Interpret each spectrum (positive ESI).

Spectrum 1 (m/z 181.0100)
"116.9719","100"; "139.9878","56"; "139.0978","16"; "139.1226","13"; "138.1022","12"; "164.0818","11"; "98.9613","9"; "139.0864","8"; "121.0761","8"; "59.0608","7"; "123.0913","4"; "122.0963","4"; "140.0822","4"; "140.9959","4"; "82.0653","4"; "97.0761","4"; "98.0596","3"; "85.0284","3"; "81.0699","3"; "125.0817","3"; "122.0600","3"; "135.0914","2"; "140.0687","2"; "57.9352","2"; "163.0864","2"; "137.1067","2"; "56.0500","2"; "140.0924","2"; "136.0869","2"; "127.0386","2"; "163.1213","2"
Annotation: Formula: undetermined. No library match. It comes off at 7.9 min.

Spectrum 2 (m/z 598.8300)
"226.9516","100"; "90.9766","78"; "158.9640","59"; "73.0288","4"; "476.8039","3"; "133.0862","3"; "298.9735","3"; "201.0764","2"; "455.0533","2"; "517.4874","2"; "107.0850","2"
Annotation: Reads as inorganic or metal-containing ion. It comes off at 7.9 min.

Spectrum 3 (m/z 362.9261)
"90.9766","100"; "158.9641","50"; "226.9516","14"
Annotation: Reads as salt cluster ion (C5H5O10Na6+). It comes off at 7.9 min.

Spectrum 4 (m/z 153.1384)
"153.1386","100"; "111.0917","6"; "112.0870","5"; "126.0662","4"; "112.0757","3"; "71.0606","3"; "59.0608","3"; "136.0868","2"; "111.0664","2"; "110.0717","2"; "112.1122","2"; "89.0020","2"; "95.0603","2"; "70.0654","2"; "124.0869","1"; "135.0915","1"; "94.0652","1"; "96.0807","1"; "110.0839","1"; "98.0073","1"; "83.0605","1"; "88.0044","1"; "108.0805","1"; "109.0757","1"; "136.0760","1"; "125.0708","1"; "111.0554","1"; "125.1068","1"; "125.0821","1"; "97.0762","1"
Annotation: Ion formula probably C9H17N2+. It comes off at 7.9 min.

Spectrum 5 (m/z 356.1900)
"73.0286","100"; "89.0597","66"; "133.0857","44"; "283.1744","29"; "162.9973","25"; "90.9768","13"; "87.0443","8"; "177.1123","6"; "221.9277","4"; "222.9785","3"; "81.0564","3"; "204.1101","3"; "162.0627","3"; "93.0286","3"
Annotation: Ion formula probably C14H30NO9+. It comes off at 7.9 min.
Fragment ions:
- 283.1744: C12H27O7+ loss of C2H3NO2
- 177.1123: C8H17O4+
- 133.0857: C6H13O3+
- 89.0597: C4H9O2+
- 87.0443: C4H7O2+
- 73.0286: C3H5O2+
Structure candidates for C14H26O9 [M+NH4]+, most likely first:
- 9% O=COCCOCCOCCOCCOCCOCCOC=O (in silico)
- 4% O=C(O)CCOCCOCCOCCOCCOCCC(=O)O
- 87% not listed

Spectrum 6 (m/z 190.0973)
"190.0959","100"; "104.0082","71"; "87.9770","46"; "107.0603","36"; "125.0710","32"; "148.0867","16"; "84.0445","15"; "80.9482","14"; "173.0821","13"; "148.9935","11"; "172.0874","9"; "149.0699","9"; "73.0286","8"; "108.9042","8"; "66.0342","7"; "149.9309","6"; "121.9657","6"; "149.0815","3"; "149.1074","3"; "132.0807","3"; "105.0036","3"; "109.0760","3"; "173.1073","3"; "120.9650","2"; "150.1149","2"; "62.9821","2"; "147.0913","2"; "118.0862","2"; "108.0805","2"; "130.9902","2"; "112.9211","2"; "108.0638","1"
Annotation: Mass differences fit H2O to 172.0874, C2H2O to 148.0867. Small ions: 148.0867 C8H10N3+, 107.0603 C6H7N2+, 84.0445 C4H6NO+, 66.0342 C4H4N+. Formula: undetermined. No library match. It comes off at 8.0 min.

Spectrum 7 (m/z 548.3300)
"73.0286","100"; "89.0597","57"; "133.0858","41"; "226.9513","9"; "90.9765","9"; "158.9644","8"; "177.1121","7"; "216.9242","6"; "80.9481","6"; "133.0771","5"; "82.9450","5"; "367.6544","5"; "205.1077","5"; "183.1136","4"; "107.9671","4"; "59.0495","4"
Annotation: Ion C23H50NO13+, likely [M+NH4]+ of C23H46O13; structure open. It comes off at 8.0 min.
Fragment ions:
- 205.1077: C9H17O5+
- 177.1121: C8H17O4+
- 133.0858: C6H13O3+
- 89.0597: C4H9O2+
- 73.0286: C3H5O2+
- 59.0495: C3H7O+
Structure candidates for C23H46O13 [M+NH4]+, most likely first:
- 20% O=COCCOCCOCCOCCOCCOCCOCCOCCOCCOCCOCCO (in silico)
- 80% not listed

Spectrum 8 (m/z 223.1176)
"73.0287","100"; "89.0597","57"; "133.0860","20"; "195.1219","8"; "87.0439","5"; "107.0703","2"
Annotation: Tentatively 2-[2-[2-(2-hydroxyethoxy)ethoxy]ethoxy]ethyl formate, O=COCCOCCOCCOCCO (C9H18O6, [M+H]+). It comes off at 8.0 min.
Fragment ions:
- 195.1219: C8H19O5+ loss of CO
- 133.0860: C6H13O3+ loss of C3H6O3
- 89.0597: C4H9O2+
- 87.0439: C4H7O2+
- 73.0287: C3H5O2+
Structure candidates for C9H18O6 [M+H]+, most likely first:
- 54% 2-[2-[2-(2-hydroxyethoxy)ethoxy]ethoxy]ethyl formate, O=COCCOCCOCCOCCO
- 46% not listed

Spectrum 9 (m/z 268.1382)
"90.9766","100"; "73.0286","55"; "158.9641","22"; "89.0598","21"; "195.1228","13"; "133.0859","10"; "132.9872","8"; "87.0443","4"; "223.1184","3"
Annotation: Small ions: 133.0859 C6H13O3+, 89.0598 C4H9O2+, 73.0286 C3H5O2+. Formula: undetermined. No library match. It comes off at 8.0 min.

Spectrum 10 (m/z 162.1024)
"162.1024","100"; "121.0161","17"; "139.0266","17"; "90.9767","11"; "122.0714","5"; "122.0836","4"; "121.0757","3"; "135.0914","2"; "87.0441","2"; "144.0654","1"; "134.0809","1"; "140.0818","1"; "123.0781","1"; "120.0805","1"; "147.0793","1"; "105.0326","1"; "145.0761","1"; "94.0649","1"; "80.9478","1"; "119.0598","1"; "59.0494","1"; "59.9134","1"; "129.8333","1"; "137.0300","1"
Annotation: Ion formula probably C9H12N3+. This spectrum alone may not be enough to confirm it. It comes off at 8.1 min.

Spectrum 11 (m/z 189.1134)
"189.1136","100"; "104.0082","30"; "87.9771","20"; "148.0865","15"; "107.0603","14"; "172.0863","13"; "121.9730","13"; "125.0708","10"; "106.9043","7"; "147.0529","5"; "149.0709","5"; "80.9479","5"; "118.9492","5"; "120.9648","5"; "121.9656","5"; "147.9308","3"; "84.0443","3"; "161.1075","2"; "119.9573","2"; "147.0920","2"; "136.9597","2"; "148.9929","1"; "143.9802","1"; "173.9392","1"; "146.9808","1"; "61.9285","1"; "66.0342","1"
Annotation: Ion formula probably C10H13N4+. It comes off at 8.1 min.

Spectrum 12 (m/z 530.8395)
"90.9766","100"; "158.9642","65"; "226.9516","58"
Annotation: Reads as salt cluster ion (C5H9O12Cl2Na7K+). It comes off at 8.1 min.

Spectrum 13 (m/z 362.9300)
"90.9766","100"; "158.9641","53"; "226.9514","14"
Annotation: Reads as salt cluster ion (C2H9O10SNa6+). It comes off at 8.1 min.

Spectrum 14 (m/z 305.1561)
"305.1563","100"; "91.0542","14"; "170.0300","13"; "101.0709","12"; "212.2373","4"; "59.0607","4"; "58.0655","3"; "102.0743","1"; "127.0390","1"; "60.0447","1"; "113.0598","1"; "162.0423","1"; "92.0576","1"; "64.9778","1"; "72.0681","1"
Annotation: Small ions: 113.0598 C6H9O2+, 101.0709 C4H9N2O+, 91.0542 C7H7+, 60.0447 C2H6NO+, 59.0607 C2H7N2+, 58.0655 C3H8N+. Formula: undetermined. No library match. It comes off at 8.1 min.

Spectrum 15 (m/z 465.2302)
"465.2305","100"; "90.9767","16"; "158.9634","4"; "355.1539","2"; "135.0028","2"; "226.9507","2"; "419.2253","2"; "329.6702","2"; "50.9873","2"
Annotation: The ion is C19H38NaO11+. This ion alone may not settle the call. It comes off at 8.1 min.

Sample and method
Source given for the study: environmental samples
MS platform: Q Exactive
Preparation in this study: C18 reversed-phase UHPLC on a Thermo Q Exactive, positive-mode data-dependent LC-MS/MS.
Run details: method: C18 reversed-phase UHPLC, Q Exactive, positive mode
Title: EMP 500 Metabolomics
Accession: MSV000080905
